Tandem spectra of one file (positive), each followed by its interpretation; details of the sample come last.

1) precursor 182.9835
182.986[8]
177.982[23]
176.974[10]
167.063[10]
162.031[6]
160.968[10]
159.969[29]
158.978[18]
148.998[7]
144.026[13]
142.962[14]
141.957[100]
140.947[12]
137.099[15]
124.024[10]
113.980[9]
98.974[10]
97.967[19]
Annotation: Reads as inorganic or metal-containing ion. This scan alone may not settle the call. RT 207 s.

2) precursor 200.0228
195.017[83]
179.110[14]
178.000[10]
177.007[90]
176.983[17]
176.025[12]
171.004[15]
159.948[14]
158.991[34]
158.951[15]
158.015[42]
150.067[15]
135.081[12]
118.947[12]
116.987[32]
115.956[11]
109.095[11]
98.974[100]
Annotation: Reads as calcium adduct ion (CaC6H10NO4+). This scan alone may not settle the call. RT 269 s.

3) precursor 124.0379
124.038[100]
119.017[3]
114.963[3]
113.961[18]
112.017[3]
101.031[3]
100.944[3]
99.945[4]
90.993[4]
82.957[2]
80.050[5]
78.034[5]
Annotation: Reads as inorganic or metal-containing ion. This scan alone may not settle the call. RT 195 s.

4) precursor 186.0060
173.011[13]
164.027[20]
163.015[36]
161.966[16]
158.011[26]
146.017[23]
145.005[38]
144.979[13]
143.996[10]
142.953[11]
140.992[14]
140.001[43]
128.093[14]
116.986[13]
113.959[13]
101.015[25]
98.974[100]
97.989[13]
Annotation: Neutral losses: CO to 158.011, C2H2O to 143.996, CH2O2 to 140.001. No confident formula. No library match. RT 218 s.

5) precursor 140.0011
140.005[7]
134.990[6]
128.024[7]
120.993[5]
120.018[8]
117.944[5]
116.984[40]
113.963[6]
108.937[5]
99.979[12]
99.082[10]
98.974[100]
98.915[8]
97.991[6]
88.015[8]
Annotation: Reads as inorganic or metal-containing ion. RT 196 s.

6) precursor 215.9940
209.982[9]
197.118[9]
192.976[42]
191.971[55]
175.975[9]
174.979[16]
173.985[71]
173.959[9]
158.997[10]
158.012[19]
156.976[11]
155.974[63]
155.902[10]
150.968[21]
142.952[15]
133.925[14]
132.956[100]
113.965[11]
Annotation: Reads as inorganic or metal-containing ion. RT 189 s.

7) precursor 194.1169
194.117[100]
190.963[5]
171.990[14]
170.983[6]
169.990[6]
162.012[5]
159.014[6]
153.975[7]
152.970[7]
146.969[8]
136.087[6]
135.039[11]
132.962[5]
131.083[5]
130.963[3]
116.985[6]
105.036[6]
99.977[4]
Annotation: Tentative composition C11H16NO2+. This scan alone may not settle the call. RT 215 s.

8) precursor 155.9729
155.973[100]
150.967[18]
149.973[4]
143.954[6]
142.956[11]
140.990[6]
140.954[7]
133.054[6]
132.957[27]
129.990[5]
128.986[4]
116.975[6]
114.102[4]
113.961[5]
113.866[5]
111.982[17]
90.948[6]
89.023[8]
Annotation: Reads as inorganic or metal-containing ion. RT 207 s.

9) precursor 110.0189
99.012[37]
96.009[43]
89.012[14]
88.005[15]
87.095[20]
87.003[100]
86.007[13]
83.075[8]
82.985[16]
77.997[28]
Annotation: Reads as magnesium adduct ion (MgC2H7O2Na+). RT 231 s.

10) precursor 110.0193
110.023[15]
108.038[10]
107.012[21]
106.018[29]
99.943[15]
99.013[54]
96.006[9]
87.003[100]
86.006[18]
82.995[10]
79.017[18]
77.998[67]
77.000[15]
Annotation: Reads as magnesium adduct ion (MgC2H7O2Na+). RT 271 s.

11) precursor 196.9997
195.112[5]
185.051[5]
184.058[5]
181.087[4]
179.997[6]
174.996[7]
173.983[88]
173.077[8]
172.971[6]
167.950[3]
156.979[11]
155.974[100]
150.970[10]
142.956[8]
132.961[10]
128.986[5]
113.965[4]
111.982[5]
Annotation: Reads as inorganic or metal-containing ion. RT 238 s.

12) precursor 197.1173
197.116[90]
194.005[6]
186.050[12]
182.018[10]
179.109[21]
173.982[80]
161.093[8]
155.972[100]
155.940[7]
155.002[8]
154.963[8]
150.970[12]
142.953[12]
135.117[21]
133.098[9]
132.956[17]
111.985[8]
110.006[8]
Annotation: The ion is C11H17O3+. Some main peaks are unassigned, so the spectrum may be mixed. RT 266 s.

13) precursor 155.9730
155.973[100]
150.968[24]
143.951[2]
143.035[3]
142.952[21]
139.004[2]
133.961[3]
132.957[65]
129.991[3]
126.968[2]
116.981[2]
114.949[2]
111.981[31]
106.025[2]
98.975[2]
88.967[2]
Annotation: Reads as inorganic or metal-containing ion. RT 173 s.

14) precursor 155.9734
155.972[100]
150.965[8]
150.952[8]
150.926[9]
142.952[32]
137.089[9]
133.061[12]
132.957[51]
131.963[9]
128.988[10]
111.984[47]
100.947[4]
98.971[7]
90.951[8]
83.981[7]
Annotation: Reads as inorganic or metal-containing ion. RT 239 s.

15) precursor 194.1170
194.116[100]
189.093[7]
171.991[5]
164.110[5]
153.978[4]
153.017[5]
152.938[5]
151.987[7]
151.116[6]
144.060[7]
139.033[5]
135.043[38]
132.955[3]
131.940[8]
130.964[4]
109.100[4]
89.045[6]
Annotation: Tentative composition C11H16NO2+. RT 281 s.

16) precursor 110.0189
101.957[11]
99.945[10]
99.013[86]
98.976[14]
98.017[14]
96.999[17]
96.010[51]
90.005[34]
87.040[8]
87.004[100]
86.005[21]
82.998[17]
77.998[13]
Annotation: Reads as magnesium adduct ion (MgC2H7O2Na+). RT 203 s.

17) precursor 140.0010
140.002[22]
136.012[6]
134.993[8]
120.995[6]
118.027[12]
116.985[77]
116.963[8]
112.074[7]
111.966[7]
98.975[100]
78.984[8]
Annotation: Reads as calcium adduct ion (CaC4H6NO2+). RT 262 s.

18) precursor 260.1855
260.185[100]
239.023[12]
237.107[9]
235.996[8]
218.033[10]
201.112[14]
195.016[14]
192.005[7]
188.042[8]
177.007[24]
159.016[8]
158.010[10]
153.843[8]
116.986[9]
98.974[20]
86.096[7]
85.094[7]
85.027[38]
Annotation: Tentative composition C13H26NO4+. RT 253 s.

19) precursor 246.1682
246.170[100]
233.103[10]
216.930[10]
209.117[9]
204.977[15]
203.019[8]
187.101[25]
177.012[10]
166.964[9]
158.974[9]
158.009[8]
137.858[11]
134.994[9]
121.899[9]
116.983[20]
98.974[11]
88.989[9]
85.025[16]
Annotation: The ion is C12H24NO4+. This scan alone may not settle the call. RT 209 s.

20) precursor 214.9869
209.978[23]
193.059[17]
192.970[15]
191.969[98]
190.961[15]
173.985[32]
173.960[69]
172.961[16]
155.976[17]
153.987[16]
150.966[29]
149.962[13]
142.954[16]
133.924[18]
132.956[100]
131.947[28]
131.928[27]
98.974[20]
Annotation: Reads as inorganic or metal-containing ion. RT 226 s.

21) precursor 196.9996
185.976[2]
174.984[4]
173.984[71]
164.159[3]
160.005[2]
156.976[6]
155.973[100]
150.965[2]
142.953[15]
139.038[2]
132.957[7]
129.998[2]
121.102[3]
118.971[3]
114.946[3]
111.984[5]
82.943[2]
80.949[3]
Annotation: Reads as inorganic or metal-containing ion. RT 205 s.

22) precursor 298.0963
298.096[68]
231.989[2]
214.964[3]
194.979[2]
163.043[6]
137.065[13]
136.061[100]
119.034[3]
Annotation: Likely 5'-methylthioadenosine, CSCC1OC(n2cnc3c(N)ncnc32)C(O)C1O (C11H15N5O3S, [M+H]+). This scan alone may not settle the call. RT 199 s.
Structure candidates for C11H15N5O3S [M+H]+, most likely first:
  0.86 5'-methylthioadenosine, CSCC1OC(n2cnc3c(N)ncnc32)C(O)C1O
  0.14 none of these
Assigned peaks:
  136.061 = C5H6N5+ protonated adenine
  163.043 = C6H11O3S+ (*C1OC(CSC)C(O)C1O)
  298.096 = C11H16N5O3S+ precursor

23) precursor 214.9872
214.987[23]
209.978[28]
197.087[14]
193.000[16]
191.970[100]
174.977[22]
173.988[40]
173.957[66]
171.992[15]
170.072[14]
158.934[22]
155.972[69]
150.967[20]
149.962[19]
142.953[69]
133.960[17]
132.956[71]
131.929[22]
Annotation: Reads as inorganic or metal-containing ion. RT 191 s.

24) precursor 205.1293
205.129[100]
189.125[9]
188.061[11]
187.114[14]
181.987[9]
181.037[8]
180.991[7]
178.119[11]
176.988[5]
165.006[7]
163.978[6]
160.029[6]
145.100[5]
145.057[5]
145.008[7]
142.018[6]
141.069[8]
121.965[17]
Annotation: Neutral losses: HCN to 178.119. No confident formula. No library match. RT 292 s.

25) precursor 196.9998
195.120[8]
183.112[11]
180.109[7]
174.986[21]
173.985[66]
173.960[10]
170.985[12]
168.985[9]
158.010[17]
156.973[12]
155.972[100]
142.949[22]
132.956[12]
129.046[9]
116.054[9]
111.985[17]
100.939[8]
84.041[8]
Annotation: Reads as inorganic or metal-containing ion. RT 272 s.

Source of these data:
Sample origin: Mus musculus
Instrument: Bruker impact HD (Q-TOF)
Study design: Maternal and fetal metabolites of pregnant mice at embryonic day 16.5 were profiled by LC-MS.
Run details: time: embryonic day 16.5
Title: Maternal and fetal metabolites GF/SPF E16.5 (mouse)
